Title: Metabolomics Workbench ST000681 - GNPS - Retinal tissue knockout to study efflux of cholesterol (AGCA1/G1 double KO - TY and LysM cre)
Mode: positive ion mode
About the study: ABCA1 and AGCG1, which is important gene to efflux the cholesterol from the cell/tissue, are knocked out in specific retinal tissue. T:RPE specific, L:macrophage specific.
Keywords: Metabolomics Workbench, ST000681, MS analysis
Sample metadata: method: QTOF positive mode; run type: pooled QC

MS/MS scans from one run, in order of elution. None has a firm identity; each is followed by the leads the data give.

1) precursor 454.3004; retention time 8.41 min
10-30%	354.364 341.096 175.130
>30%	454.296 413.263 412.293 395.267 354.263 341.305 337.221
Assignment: No formula scored well. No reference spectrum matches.

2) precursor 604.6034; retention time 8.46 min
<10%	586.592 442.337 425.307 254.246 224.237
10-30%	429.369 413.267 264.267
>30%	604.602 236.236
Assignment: Tentative composition C40H78NO2+. Likely class: Sphingolipids.
Annotated peaks: m/z 604.602 precursor | m/z 586.592 C40H76NO+ (loss of H2O) | m/z 264.267 C18H34N+ | m/z 254.246 C16H32NO+ | m/z 236.236 C16H30N+ | m/z 224.237 C15H30N+

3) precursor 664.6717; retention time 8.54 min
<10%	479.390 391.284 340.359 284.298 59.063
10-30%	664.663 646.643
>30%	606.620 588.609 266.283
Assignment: Ranked ion formulas (unconfirmed): C42H86N3O2+ 0.12. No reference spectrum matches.
